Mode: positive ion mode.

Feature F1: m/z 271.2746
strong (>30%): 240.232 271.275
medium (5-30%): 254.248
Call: Neutral losses: NH3 to 254.248, CH5N to 240.232. Tentatively N-[3-(methylamino)propyl]dodecanamide, CCCCCCCCCCCC(=O)NCCCNC or a related isomer (C16H34N2O, [M+H]+). Estimated probability 0.67. RT 8.0 min.
Ranked candidates for C16H34N2O [M+H]+: N-[3-(methylamino)propyl]dodecanamide, CCCCCCCCCCCC(=O)NCCCNC, p=67% | not listed, p=33%

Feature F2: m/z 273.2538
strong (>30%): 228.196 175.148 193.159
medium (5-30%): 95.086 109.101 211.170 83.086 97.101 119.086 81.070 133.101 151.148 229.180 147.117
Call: Neutral losses: C2H7N to 228.196. Low-mass fragments fit 109.101 C8H13+, 95.086 C7H11+, 83.086 C6H11+. Formula candidates: C15H33N2O2+, score 0.19. RT 8.1 min.

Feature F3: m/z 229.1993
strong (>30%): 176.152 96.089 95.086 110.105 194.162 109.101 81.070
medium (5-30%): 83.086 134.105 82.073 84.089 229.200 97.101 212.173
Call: Neutral losses: NH3 to 212.173, H2O + NH3 to 194.162. Low-mass fragments fit 97.101 C7H13+, 83.086 C6H11+. RT 8.1 min.

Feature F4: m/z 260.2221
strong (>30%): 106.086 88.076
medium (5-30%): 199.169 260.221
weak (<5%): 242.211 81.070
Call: [M+H]+ of C14H29NO3, probably N,N-bis(2-hydroxyethyl)decanamide, CCCCCCCCCC(=O)N(CCO)CCO. Class: Fatty Acyls. Estimated probability 0.77. RT 8.1 min.
Ranked candidates for C14H29NO3 [M+H]+: N,N-bis(2-hydroxyethyl)decanamide, CCCCCCCCCC(=O)N(CCO)CCO, p=77% | not listed, p=23%

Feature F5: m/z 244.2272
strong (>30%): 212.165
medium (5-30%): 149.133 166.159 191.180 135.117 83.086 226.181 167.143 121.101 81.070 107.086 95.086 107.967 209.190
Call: Neutral losses: H2O + NH3 to 209.190. The ion is C14H30NO2+. Estimated probability 0.97. RT 8.2 min.

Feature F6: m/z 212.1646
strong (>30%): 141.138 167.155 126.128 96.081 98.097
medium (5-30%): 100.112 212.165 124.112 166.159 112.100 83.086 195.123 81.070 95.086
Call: Neutral losses: CH2O2 to 166.159. The ion is C12H22NO2+. Estimated probability 0.99. RT 8.2 min.

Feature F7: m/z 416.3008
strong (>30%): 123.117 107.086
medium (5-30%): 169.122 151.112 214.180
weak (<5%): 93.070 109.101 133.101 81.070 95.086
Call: Best ion formula, uncertain: C22H42NO6+. Estimated probability 0.76. RT 8.2 min.

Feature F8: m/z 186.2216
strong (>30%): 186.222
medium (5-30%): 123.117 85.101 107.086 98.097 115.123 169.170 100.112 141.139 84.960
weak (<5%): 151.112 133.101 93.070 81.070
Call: Best ion formula, uncertain: C12H28N+. RT 8.2 min.

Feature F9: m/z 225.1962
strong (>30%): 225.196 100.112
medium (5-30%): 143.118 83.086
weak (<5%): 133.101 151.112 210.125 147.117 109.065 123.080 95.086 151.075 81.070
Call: Tentatively Dicyclohexylurea, O=C(NC1CCCCC1)NC1CCCCC1 (C13H24N2O, [M+H]+). Estimated probability 0.69. RT 8.4 min.
Ranked candidates for C13H24N2O [M+H]+: Dicyclohexylurea, O=C(NC1CCCCC1)NC1CCCCC1, p=69% | not listed, p=31%

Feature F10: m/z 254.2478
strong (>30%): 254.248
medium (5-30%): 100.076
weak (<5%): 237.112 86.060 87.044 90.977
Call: C16H32NO+; most likely C16H31NO as [M+H]+. No structure assigned. Estimated probability 0.79. RT 8.4 min.

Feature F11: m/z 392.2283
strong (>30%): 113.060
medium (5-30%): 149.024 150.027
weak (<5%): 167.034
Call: [M+NH4]+ of C18H30O8, probably C=C(C)C(=O)OCCOCCOCCOCCOCCOC(=O)C(=C)C. Estimated probability 0.70. RT 8.5 min.
Ranked candidates for C18H30O8 [M+NH4]+: C=C(C)C(=O)OCCOCCOCCOCCOCCOC(=O)C(=C)C, p=70% | not listed, p=30%

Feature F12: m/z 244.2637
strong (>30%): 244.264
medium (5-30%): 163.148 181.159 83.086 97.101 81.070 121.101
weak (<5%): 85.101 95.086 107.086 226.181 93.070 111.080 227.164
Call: Best ion formula, uncertain: C15H34NO+. This spectrum alone may not be enough to confirm it. RT 8.5 min.

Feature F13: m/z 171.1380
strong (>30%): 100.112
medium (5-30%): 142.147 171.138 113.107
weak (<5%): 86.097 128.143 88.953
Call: C10H19O2+; most likely C10H18O2 as [M+H]+. No structure assigned. Some main peaks are unassigned, so the spectrum may be mixed. RT 8.5 min.

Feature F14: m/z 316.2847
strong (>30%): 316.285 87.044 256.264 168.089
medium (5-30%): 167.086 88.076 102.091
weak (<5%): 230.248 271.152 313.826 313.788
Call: Neutral losses: C2H4O2 to 256.264. Tentatively 2-[dodecyl(2-hydroxyethyl)amino]ethyl acetate, CCCCCCCCCCCCN(CCO)CCOC(C)=O or a related isomer (C18H37NO3, [M+H]+). Estimated probability 0.56. RT 8.7 min.
Ranked candidates for C18H37NO3 [M+H]+: 2-[dodecyl(2-hydroxyethyl)amino]ethyl acetate, CCCCCCCCCCCCN(CCO)CCOC(C)=O, p=56% | not listed, p=44%

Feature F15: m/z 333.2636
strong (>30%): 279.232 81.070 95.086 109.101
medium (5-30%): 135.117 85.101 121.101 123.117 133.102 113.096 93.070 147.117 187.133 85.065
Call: Neutral losses: 3 H2O to 279.232. C18H37O5+; most likely C18H36O5 as [M+H]+. No structure assigned. Class: Fatty Acyls. Estimated probability 1.00. RT 8.8 min.
Ranked candidates for C18H36O5 [M+H]+: 9,11,12-trihydroxyoctadecanoic acid, CCCCCCC(O)C(O)CC(O)CCCCCCCC(=O)O, p=9% | 10,11,12-trihydroxyoctadecanoic acid, CCCCCCC(O)C(O)C(O)CCCCCCCCC(=O)O, p=6% | 9,10,12-trihydroxyoctadecanoic acid, CCCCCCC(O)CC(O)C(O)CCCCCCCC(=O)O, p=5% | not listed, p=80%

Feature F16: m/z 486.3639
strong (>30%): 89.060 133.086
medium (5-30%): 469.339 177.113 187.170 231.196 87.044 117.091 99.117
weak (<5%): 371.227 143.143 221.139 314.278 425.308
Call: Tentatively CCCCCCCOCCOCCOCCOCCOCCOCCOCCOCCO (C23H48O9, [M+NH4]+). Estimated probability 0.52. RT 8.8 min.
Ranked candidates for C23H48O9 [M+NH4]+: CCCCCCCOCCOCCOCCOCCOCCOCCOCCOCCO, p=52% | CCC(C)CCCOCCOCCOCCOCCOCCOCCOCCOCCO, p=3% | not listed, p=45%

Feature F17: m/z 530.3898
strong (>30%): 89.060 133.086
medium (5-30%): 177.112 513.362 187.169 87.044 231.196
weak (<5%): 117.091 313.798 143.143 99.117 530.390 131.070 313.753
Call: Tentatively CCCCCCCOCCOCCOCCOCCOCCOCCOCCOCCOCCO (C25H52O10, [M+NH4]+). Estimated probability 0.62. RT 8.9 min.
Ranked candidates for C25H52O10 [M+NH4]+: CCCCCCCOCCOCCOCCOCCOCCOCCOCCOCCOCCO, p=62% | not listed, p=38%

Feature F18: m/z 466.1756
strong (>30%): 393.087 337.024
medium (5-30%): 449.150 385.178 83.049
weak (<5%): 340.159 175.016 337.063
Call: Neutral losses: NH3 to 449.150. Low-mass fragments fit 83.049 C5H7O+. RT 9.0 min.

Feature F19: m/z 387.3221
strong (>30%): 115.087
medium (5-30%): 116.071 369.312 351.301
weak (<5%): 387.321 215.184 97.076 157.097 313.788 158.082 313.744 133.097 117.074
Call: Neutral losses: H2O to 369.312, 2 H2O to 351.301. Tentatively 3-hydroxyhexadecanoyl ornithine, CCCCCCCCCCCCCC(O)CC(=O)NC(CCCN)C(=O)O or a related isomer (C21H42N2O4, [M+H]+). Class: Carboxylic acids and derivatives. Estimated probability 0.62. RT 9.0 min.
Ranked candidates for C21H42N2O4 [M+H]+: 3-hydroxyhexadecanoyl ornithine, CCCCCCCCCCCCCC(O)CC(=O)NC(CCCN)C(=O)O, p=62% | not listed, p=38%

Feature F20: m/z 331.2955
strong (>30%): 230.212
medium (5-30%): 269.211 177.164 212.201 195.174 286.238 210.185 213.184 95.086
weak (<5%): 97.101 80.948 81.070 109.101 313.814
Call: Neutral losses: C2H7N to 286.238. Low-mass fragments fit 95.086 C7H11+. Formula candidates: C18H39N2O3+, score 0.20. RT 9.1 min.

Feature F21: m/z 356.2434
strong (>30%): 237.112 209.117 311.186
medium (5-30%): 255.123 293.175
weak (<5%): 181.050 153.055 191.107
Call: Neutral losses: C2H7N to 311.186. C19H34NO5+; most likely C19H30O5 as [M+NH4]+. No structure assigned. Estimated probability 0.87. RT 9.1 min.

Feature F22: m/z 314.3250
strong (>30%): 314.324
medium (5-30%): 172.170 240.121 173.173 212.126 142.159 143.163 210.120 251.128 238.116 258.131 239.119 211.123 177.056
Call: Best ion formula, uncertain: C19H41N2O+. What was isolated is the M+1 isotope of that ion. RT 9.1 min.

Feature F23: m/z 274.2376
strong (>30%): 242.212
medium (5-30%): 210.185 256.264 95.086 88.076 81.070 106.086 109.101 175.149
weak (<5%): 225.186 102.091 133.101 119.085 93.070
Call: Neutral losses: CH4O to 242.212. C15H32NO3+; most likely C15H31NO3 as [M+H]+. No structure assigned. Estimated probability 0.83. RT 9.2 min.

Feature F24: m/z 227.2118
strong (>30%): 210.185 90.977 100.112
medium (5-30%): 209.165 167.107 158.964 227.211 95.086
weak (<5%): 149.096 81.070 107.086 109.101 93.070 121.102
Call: Neutral losses: NH3 to 210.185. Best ion formula, uncertain: C13H27N2O+. Estimated probability 0.79. RT 9.2 min.

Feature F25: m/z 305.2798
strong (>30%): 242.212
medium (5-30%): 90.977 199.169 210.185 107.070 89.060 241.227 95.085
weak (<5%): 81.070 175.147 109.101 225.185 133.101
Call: Low-mass fragments fit 107.070 C4H11O3+, 95.085 C7H11+, 89.060 C4H9O2+. Formula candidates: C16H37N2O3+, score 0.57. If right, neutral C16H36N2O3, [M+H]+. RT 9.2 min.

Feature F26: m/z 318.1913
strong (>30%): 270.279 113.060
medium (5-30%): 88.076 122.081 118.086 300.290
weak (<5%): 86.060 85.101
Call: Best ion formula, uncertain: C15H28NO6+. This spectrum alone may not be enough to confirm it. RT 9.3 min.

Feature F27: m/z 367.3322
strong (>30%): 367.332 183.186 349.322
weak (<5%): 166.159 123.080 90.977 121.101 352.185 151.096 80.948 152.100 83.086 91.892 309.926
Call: Neutral losses: H2O to 349.322. [M+H]+ of C22H42N2O2, probably 1,13-diazacyclotetracosane-2,14-dione, O=C1CCCCCCCCCCNC(=O)CCCCCCCCCCN1. Estimated probability 0.75. RT 9.3 min.
Ranked candidates for C22H42N2O2 [M+H]+: 1,13-diazacyclotetracosane-2,14-dione, O=C1CCCCCCCCCCNC(=O)CCCCCCCCCCN1, p=75% | not listed, p=25%

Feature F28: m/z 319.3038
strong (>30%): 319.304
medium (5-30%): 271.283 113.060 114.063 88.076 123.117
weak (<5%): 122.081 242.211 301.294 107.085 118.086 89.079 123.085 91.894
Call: Neutral losses: H2O to 301.294. The ion is C18H40NO3+. What was isolated is the M+1 isotope of that ion. RT 9.3 min.

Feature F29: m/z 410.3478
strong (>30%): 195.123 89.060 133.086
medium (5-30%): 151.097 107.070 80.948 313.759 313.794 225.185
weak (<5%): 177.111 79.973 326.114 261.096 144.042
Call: C21H48NO6+; most likely C21H44O6 as [M+NH4]+. No structure assigned. Estimated probability 0.82. RT 9.4 min.

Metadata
Source given for the study: Ocean Environmental Samples
Mass spectrometer: Q Exactive
Method: Q Exactive
Setting: ocean, CCE P2107 cruise
Data set: 220420 CCEP2107JA EnvMetabOrbi
